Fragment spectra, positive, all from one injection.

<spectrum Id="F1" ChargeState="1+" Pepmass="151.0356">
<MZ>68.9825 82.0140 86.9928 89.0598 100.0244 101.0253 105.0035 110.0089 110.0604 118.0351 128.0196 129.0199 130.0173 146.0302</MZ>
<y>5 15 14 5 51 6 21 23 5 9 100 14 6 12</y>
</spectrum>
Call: Probably not a sample metabolite as such: magnesium adduct ion, MgC5H7N2O2+. Eluted at 185 s.

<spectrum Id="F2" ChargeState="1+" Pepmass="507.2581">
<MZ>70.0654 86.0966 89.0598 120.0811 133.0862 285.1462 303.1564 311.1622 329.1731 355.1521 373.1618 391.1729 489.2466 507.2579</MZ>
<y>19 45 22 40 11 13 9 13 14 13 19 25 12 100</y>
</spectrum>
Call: Small ions: 133.0862 C6H13O3+, 120.0811 C8H10N+, 89.0598 C4H9O2+, 86.0966 C5H12N+, 70.0654 C4H8N+. Often a marker: 133.0862 (polyethylene glycol unit), 120.0811 (phenylalanine immonium), 89.0598 (polyethylene glycol unit); isomers are possible. Formula: undetermined. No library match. Eluted at 186 s.

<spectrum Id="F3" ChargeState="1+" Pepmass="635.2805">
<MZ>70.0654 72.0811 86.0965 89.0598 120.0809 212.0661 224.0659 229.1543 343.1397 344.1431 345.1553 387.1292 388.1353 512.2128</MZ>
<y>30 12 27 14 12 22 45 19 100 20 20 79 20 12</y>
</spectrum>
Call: Small ions: 120.0809 C8H10N+, 89.0598 C4H9O2+, 86.0965 C5H12N+, 72.0811 C4H10N+, 70.0654 C4H8N+. Often a marker: 86.0965 (leucine or isoleucine immonium), 70.0654 (proline immonium); isomers are possible. Formula: undetermined. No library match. Eluted at 202 s.

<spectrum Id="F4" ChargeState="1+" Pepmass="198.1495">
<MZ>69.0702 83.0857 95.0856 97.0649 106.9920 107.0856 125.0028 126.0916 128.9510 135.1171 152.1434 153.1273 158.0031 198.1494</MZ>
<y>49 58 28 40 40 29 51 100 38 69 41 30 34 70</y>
<annotation>"C5H9+" "C6H11+" "C7H11+" "C6H9O+" "" "C8H11+ (loss of C3H9NO2)" "" "C7H12NO+ (loss of C4H8O)" "" "C10H15+ (loss of CH5NO2)" "C10H18N+ (loss of CH2O2)" "C10H17O+ (loss of CH3NO)" "" "C11H20NO2+ precursor"</annotation>
</spectrum>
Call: Ion formula probably C11H20NO2+. A better scan would help confirm this. Eluted at 195 s.

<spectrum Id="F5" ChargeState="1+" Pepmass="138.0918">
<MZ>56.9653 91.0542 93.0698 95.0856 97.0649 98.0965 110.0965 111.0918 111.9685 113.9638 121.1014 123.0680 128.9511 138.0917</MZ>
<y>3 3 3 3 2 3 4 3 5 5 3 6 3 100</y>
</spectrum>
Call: Ion formula probably C8H12NO+. A better scan would help confirm this. Eluted at 188 s.

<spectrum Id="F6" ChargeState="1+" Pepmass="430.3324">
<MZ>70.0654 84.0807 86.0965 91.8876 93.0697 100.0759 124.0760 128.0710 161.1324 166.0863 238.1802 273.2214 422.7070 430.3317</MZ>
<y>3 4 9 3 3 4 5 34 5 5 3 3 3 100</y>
<annotation>"C4H8N+" "C5H10N+" "C5H12N+" "" "C7H9+" "C5H10NO+" "C7H10NO+" "C6H10NO2+" "C12H17+" "C9H12NO2+" "C14H24NO2+" "C19H29O+" "" "C27H44NO3+ precursor"</annotation>
</spectrum>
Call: Composition C27H44NO3+; not identified further. A better scan would help confirm this. Eluted at 204 s.

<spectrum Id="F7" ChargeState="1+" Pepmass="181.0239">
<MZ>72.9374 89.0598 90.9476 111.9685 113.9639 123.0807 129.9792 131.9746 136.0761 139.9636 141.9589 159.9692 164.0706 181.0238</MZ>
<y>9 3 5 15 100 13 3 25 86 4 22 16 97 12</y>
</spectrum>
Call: Likely inorganic or metal-containing ion. Eluted at 176 s.

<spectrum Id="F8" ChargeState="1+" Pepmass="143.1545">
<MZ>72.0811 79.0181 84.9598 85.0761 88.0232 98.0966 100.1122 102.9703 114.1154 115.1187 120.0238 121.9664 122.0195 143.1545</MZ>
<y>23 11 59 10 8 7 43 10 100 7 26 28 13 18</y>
<annotation>"C4H10N+ (loss of C4H9N)" "" "" "C4H9N2+ (loss of C4H10)" "" "C6H12N+ (loss of C2H7N)" "C6H14N+ (loss of C2H5N)" "" "" "" "" "" "" "C8H19N2+ precursor"</annotation>
</spectrum>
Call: Ion C8H19N2+, likely [M+H]+ of C8H18N2; structure open. Eluted at 205 s.

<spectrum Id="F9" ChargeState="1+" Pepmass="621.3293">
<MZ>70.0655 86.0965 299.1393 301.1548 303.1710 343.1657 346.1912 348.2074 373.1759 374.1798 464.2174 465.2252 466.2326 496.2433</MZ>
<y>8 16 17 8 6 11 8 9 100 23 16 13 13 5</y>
<annotation>"C4H8N+" "C5H12N+" "C17H19N2O3+" "C17H21N2O3+" "C17H23N2O3+" "C19H23N2O4+" "C22H24N3O+" "C22H26N3O+" "C20H25N2O5+" "" "C26H30N3O5+" "C26H31N3O5+•" "" ""</annotation>
</spectrum>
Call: Ion formula probably C34H45N4O7+. Eluted at 201 s.

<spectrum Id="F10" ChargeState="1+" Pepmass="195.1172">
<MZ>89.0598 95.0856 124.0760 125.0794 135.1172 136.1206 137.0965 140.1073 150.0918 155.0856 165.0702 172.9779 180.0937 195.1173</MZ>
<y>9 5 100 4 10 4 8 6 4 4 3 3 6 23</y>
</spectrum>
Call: Small ions: 89.0598 C4H9O2+. Formula: undetermined. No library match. Eluted at 184 s.

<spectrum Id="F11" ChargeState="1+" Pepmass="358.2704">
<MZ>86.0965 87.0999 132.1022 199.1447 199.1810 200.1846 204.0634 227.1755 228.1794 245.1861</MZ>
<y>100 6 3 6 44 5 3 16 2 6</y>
<annotation>"C5H12N+" "" "" "C10H19N2O2+" "C11H23N2O+" "" "" "C12H23N2O2+" "" "C12H25N2O3+"</annotation>
</spectrum>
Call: Ion C18H36N3O4+, likely [M+H]+ of C18H35N3O4; structure open. Eluted at 177 s.
Candidates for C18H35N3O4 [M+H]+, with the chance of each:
  Leu-leu-leu, CC(C)CC(N)C(=O)NC(CC(C)C)C(=O)NC(CC(C)C)C(=O)O, p=0.15
  Ile-Ile-Ile, CCC(C)C(N)C(=O)NC(C(=O)NC(C(=O)O)C(C)CC)C(C)CC, p=0.04
  something else, p=0.81

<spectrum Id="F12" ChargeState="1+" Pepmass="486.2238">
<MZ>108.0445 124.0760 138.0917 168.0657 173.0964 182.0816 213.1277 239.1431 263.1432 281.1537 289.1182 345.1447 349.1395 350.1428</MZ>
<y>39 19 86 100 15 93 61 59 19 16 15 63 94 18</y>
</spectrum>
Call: Ranked ion formulas (unconfirmed): C25H32N3O7+ 0.51. If right, neutral C25H31N3O7, [M+H]+. Under C25H32N3O7+: fragment formulas: 349.1395 C17H21N2O6+, 345.1447 C18H21N2O5+, 289.1182 C15H17N2O4+, 281.1537 C19H21O2+, 263.1432 C19H19O+, 239.1431 C17H19O+, 213.1277 C15H17O+, 182.0816 C9H12NO3+, 173.0964 C12H13O+, 168.0657 C8H10NO3+, 138.0917 C8H12NO+, 124.0760 C7H10NO+, 108.0445 C6H6NO+. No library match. Eluted at 193 s.

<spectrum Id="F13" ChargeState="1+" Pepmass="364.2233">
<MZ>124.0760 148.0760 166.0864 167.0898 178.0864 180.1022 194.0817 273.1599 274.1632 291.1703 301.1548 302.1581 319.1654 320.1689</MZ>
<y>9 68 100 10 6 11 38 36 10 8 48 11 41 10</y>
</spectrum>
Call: Precursor loses C2H7N to 319.1654, C3H9NO2 to 273.1599. Ranked ion formulas (unconfirmed): C19H30N3O4+ 0.62. If right, neutral C19H29N3O4, [M+H]+. Under C19H30N3O4+: fragments: 319.1654 C17H23N2O4+, 301.1548 C17H21N2O3+, 291.1703 C16H23N2O3+, 273.1599 C16H21N2O2+, 194.0817 C10H12NO3+, 180.1022 C10H14NO2+, 178.0864 C10H12NO2+, 166.0864 C9H12NO2+, 148.0760 C9H10NO+, 124.0760 C7H10NO+. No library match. Eluted at 194 s.

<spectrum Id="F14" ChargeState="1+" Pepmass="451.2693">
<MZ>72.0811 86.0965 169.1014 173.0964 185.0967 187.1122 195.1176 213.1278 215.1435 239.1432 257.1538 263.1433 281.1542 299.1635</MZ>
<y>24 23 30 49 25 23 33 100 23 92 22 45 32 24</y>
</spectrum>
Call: Small ions: 169.1014 C13H13+, 86.0965 C5H12N+, 72.0811 C4H10N+. Often a marker: 86.0965 (leucine or isoleucine immonium); isomers are possible. Formula: undetermined. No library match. Eluted at 194 s.

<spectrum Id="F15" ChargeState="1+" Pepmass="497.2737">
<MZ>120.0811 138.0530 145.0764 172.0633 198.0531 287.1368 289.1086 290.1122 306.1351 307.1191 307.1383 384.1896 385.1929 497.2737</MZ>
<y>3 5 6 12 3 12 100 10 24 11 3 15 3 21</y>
<annotation>"" "C5H9NNaO2+" "C9H9N2+" "C10H8N2O+•" "" "C14H20N2NaO3+" "" "" "C17H19N2NaO2+•" "C17H18NNaO3+•" "" "C19H27N3NaO4+" "" "C25H38N4NaO5+ precursor"</annotation>
</spectrum>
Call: Ion C25H38N4NaO5+, likely [M+Na]+ of C25H38N4O5; structure open. Class: Polypeptides. A better scan would help confirm this. Eluted at 183 s.
Candidates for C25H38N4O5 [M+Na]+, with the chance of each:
  CCC(C)C(NC(=O)C1CCCN1C(=O)C(Cc1ccccc1)NC(=O)C(N)C(C)C)C(=O)O (in silico), p=0.06
  CC(C)CC(NC(=O)C1CCCN1C(=O)C(Cc1ccccc1)NC(=O)C(N)C(C)C)C(=O)O (in silico), p=0.05
  something else, p=0.89

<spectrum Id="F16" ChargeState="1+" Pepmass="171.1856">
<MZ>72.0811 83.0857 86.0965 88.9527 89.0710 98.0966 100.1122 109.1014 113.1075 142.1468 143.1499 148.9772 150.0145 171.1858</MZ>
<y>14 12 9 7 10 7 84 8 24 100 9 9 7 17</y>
<annotation>"C4H10N+ (loss of C6H13N)" "C6H11+ (loss of C4H12N2)" "C5H12N+ (loss of C5H11N)" "" "" "C6H12N+ (loss of C4H11N)" "C6H14N+ (loss of C4H9N)" "" "C6H13N2+ (loss of C4H10)" "" "" "" "" "C10H23N2+ precursor"</annotation>
</spectrum>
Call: Ion C10H23N2+, likely [M+H]+ of C10H22N2; structure open. Eluted at 203 s.
Candidates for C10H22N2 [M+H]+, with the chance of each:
  N,N,N',N'-tetraethylethene-1,2-diamine, CCN(C=CN(CC)CC)CC, p=0.15
  something else, p=0.85

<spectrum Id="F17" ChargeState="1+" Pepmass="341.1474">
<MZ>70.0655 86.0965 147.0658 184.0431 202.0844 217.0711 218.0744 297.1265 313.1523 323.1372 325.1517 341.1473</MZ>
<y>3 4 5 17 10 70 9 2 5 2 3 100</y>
<annotation>"" "C5H12N+" "C6H11O4+" "" "C10H13NNaO2+" "C10H12NNaO3+•" "" "" "C16H22N2NaO3+ (loss of CO)" "" "" "C17H22N2NaO4+ precursor"</annotation>
</spectrum>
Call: Ion formula probably C17H22N2NaO4+. A better scan would help confirm this. Eluted at 192 s.

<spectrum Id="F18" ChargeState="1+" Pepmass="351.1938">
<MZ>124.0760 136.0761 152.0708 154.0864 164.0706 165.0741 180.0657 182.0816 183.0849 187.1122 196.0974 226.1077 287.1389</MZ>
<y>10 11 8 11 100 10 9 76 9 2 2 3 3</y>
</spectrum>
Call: Small ions: 136.0761 C8H10NO+, 124.0760 C7H10NO+. Formula: undetermined. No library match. Eluted at 187 s.

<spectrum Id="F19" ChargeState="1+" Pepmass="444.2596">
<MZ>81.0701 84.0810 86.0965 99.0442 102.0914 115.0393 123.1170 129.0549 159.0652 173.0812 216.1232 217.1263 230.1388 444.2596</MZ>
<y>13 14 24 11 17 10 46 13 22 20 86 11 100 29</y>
<annotation>"C6H9+" "C5H10N+" "C5H12N+" "C5H7O2+" "C5H12NO+" "C5H7O3+" "C9H15+" "C6H9O3+" "C7H11O4+" "C8H13O4+" "C10H18NO4+" "" "C11H20NO4+" "C22H38NO8+ precursor"</annotation>
</spectrum>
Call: Ion formula probably C22H38NO8+. Eluted at 187 s.
Candidates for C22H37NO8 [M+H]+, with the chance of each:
  CCOC(=O)CCC(=O)OCCN1C(C)(C)CC(OC(=O)CCC(=O)OC)CC1(C)C (in silico), p=0.12
  something else, p=0.88

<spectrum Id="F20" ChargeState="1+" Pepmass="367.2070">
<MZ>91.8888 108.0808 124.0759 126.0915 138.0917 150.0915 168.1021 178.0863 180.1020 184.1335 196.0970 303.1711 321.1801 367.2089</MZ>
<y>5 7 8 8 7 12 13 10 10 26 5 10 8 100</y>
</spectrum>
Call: Small ions: 150.0915 C9H12NO+, 138.0917 C8H12NO+, 126.0915 C7H12NO+, 124.0759 C7H10NO+, 108.0808 C7H10N+. Ranked ion formulas (unconfirmed): C15H31N2O8+ 0.22. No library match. Eluted at 199 s.

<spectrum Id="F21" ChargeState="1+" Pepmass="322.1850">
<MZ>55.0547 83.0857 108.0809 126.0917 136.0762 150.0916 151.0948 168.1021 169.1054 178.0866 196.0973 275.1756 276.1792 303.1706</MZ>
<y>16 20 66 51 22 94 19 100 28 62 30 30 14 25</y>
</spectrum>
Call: Small ions: 168.1021 C9H14NO2+, 150.0916 C9H12NO+, 136.0762 C8H10NO+, 126.0917 C7H12NO+, 108.0809 C7H10N+, 83.0857 C6H11+, 55.0547 C4H7+. Often a marker: 136.0762 (tyrosine immonium); isomers are possible. Formula: undetermined. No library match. Eluted at 199 s.

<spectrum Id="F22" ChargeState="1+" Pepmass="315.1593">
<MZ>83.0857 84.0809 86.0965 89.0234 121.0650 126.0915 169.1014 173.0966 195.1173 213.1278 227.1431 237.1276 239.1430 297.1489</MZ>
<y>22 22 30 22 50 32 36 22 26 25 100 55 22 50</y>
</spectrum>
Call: Precursor loses H2O to 297.1489, C6H10O4 to 169.1014. Small ions: 169.1014 C13H13+, 126.0915 C7H12NO+, 121.0650 C8H9O+, 89.0234 C3H5O3+, 86.0965 C5H12N+, 84.0809 C5H10N+, 83.0857 C6H11+. Often a marker: 86.0965 (leucine or isoleucine immonium), 84.0809 (lysine or pipecolate immonium); isomers are possible. Formula: undetermined. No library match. Eluted at 188 s.

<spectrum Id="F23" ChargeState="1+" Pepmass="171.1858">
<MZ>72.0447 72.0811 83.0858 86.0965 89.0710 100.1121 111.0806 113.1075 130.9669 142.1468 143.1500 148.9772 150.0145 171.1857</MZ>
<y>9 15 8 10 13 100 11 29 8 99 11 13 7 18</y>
<annotation>"" "C4H10N+ (loss of C6H13N)" "C6H11+ (loss of C4H12N2)" "C5H12N+ (loss of C5H11N)" "" "C6H14N+ (loss of C4H9N)" "" "C6H13N2+ (loss of C4H10)" "" "" "" "" "" "C10H23N2+ precursor"</annotation>
</spectrum>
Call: Ion C10H23N2+, likely [M+H]+ of C10H22N2; structure open. Eluted at 180 s.
Candidates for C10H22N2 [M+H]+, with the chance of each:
  N,N,N',N'-tetraethylethene-1,2-diamine, CCN(C=CN(CC)CC)CC, p=0.15
  something else, p=0.85

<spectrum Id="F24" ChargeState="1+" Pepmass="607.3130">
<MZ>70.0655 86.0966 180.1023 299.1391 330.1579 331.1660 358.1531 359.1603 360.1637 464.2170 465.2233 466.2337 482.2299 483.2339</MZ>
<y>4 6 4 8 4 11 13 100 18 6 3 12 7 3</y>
<annotation>"" "C5H12N+" "" "C17H19N2O3+" "" "C18H23N2O4+" "C19H22N2O5+•" "C19H23N2O5+" "" "" "" "C26H32N3O5+" "C26H32N3O6+" ""</annotation>
</spectrum>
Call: Ion C33H43N4O7+, likely [M+H]+ of C33H42N4O7; structure open. Class: Tetrapyrroles and derivatives. Eluted at 194 s.

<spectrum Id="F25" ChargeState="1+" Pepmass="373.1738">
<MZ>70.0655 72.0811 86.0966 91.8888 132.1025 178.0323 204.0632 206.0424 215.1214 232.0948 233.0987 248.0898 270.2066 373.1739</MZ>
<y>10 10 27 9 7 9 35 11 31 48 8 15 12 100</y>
<annotation>"C4H8N+" "C4H10N+" "C5H12N+" "" "C6H14NO2+" "" "C9H11NNaO3+" "C8H9NNaO4+" "" "C11H15NNaO3+" "" "C11H15NNaO4+" "" "C18H26N2NaO5+ precursor"</annotation>
</spectrum>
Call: Ion formula probably C18H26N2NaO5+. Eluted at 190 s.

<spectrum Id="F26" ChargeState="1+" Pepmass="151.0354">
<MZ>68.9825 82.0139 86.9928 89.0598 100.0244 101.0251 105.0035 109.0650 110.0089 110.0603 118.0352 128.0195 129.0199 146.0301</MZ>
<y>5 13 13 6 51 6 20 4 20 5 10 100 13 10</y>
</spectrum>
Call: Probably not a sample metabolite as such: magnesium adduct ion, MgC5H7N2O2+. Eluted at 206 s.

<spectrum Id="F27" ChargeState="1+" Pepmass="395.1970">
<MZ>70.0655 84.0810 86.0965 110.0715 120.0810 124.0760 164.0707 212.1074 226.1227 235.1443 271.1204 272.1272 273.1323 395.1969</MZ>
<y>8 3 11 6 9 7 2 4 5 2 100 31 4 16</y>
<annotation>"C4H8N+" "" "C5H12N+" "" "C8H10N+" "C7H10NO+" "" "C14H14NO+" "C15H16NO+" "" "C16H17NO3+•" "" "" "C23H27N2O4+ precursor"</annotation>
</spectrum>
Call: Ion formula probably C23H27N2O4+. A better scan would help confirm this. Eluted at 176 s.

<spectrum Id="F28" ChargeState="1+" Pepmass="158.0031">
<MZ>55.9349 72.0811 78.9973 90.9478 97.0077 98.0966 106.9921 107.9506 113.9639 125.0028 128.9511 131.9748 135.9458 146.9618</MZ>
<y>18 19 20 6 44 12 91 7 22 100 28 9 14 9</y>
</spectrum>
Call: Formula: undetermined. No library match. Eluted at 191 s.

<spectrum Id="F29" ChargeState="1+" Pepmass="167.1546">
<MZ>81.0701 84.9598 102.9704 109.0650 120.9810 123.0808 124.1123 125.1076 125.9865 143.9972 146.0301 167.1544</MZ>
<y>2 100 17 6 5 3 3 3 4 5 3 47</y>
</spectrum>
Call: Ion formula probably C10H19N2+. This spectrum alone may not be enough to confirm it. Some main peaks are unassigned, so the spectrum may be mixed. Eluted at 180 s.
